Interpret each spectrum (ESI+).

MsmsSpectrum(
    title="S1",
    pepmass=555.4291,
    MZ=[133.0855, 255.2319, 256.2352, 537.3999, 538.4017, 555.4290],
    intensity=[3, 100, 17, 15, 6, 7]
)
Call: Likely formula C29H60O9 ([M+H]+, ion C29H61O9+). The selected precursor is its M+2 isotope peak. Retention 418 s.

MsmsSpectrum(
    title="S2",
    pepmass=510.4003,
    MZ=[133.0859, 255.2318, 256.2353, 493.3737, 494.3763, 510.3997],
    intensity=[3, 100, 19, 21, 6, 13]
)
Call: Tentatively CCCCCCCCCCCCCC(=O)OCCOCCOCCOCCOCCOCCO or a related isomer (C26H52O8, [M+NH4]+). Class: Fatty Acyls. Retention 419 s.
Peak assignments: m/z 510.3997 C26H56NO8+ precursor; m/z 493.3737 C26H53O8+ loss of NH3; m/z 255.2318 C16H31O2+
Chance of each structure for C26H52O8 [M+NH4]+: CCCCCCCCCCCCCC(=O)OCCOCCOCCOCCOCCOCCO (0.60); something else (0.40)

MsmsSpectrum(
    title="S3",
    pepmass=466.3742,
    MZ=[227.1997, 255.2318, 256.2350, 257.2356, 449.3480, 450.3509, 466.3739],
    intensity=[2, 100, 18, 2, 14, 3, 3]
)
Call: Tentatively CCCCCCCCCCCCCC(=O)OCCOCCOCCOCCOCCO or a related isomer (C24H48O7, [M+NH4]+). Class: Fatty Acyls. Retention 419 s.
Peak assignments: m/z 466.3739 C24H52NO7+ precursor; m/z 449.3480 C24H49O7+ loss of NH3; m/z 255.2318 C16H31O2+
Chance of each structure for C24H48O7 [M+NH4]+: CCCCCCCCCCCCCC(=O)OCCOCCOCCOCCOCCO (0.67); something else (0.33)

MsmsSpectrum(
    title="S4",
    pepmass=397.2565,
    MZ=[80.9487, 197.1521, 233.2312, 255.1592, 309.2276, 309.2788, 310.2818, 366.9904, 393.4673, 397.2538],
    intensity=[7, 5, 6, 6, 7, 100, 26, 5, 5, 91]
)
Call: Best ion formula, uncertain: C25H34NO3+. The selected precursor is its M+1 isotope peak. Retention 421 s.

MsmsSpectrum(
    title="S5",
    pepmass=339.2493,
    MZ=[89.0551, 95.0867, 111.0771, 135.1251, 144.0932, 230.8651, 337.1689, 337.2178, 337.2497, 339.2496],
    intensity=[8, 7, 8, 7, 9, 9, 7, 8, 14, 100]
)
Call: Best ion formula, uncertain: C18H36NaO4+. A better scan would help confirm this. Retention 422 s.

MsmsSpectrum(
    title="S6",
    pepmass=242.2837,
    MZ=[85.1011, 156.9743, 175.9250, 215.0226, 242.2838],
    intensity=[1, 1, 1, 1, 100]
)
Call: Ion formula C16H36N+; adduct and structure open. Retention 423 s.

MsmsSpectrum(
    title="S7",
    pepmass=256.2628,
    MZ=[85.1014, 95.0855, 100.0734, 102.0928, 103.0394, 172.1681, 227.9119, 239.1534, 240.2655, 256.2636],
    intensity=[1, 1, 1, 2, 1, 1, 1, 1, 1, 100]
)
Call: Likely formula C16H33NO ([M+H]+, ion C16H34NO+). Retention 425 s.

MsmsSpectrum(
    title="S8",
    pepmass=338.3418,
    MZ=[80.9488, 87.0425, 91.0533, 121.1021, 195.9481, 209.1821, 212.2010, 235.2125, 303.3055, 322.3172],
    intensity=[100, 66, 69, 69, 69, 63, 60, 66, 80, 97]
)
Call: Ion formula C22H44NO+; adduct and structure open. A better scan would help confirm this. Much of the strong signal is not assigned to this ion. Retention 426 s.

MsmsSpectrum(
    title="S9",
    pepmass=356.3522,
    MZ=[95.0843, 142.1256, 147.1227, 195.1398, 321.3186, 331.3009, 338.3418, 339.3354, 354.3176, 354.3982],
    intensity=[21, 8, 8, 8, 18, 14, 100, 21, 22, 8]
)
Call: Likely formula C22H45NO2 ([M+H]+, ion C22H46NO2+). Retention 428 s.
Peak assignments: m/z 338.3418 C22H44NO+ loss of H2O

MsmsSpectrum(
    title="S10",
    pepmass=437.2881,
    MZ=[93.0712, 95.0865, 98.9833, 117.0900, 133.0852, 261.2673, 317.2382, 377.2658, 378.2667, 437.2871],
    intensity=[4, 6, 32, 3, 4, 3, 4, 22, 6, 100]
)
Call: Best ion formula, uncertain: C23H42NaO6+. A better scan would help confirm this. Retention 436 s.
Peak assignments: m/z 437.2871 C23H42NaO6+ precursor; m/z 377.2658 C21H38NaO4+ loss of C2H4O2; m/z 117.0900 C6H13O2+

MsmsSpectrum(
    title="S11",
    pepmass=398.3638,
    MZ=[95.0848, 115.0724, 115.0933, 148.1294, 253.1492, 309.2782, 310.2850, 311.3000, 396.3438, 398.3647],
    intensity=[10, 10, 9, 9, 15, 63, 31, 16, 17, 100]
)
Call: Best ion formula, uncertain: C24H48NO3+. Retention 436 s.
Peak assignments: m/z 398.3647 C24H48NO3+ precursor; m/z 309.2782 C20H37O2+ loss of C4H11NO; m/z 95.0848 C7H11+

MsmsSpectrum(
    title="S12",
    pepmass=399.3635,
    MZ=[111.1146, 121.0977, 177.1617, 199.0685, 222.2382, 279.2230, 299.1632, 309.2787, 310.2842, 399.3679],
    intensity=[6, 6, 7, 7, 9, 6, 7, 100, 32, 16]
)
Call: Best ion formula, uncertain: C24H48NO3+. The selected precursor is its M+1 isotope peak. Retention 437 s.

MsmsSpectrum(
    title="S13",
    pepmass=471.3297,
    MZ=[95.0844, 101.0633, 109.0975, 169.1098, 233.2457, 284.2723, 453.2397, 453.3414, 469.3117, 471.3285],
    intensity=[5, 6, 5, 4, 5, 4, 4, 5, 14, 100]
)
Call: Best ion formula, uncertain: C24H48NaO7+. Another ion of the same compound would help confirm this. Retention 438 s.

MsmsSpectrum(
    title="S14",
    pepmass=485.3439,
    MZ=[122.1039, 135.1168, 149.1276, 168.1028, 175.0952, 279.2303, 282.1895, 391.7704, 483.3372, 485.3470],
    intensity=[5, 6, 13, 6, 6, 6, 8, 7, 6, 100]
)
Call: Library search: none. No confident formula. Small ions: 149.1276 C6H17N2O2+, 135.1168 C10H15+. Retention 438 s.

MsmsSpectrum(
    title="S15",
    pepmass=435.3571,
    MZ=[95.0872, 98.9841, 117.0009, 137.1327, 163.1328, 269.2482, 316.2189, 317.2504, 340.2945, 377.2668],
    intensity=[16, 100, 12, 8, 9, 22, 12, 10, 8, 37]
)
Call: Likely formula C24H51O4P ([M+H]+, ion C24H52O4P+). A better scan would help confirm this. Retention 438 s.
Peak assignments: m/z 137.1327 C10H17+; m/z 98.9841 H4O4P+
Chance of each structure for C24H51O4P [M+H]+: Tris(2-ethylhexyl)phosphate, CCCCC(CC)COP(=O)(OCC(CC)CCCC)OCC(CC)CCCC (0.23); tetracosyl dihydrogen phosphate, CCCCCCCCCCCCCCCCCCCCCCCCOP(=O)(O)O (0.03); didodecyl hydrogen phosphate, CCCCCCCCCCCCOP(=O)(O)OCCCCCCCCCCCC (0.03); trioctyl phosphate, CCCCCCCCOP(=O)(OCCCCCCCC)OCCCCCCCC (0.03); something else (0.68)

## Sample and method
Source: Homo sapiens
Instrument: maXis impact HD
Run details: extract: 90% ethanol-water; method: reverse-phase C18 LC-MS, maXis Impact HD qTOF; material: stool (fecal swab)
Data set: American Gut Phase 1 - Metabolomics
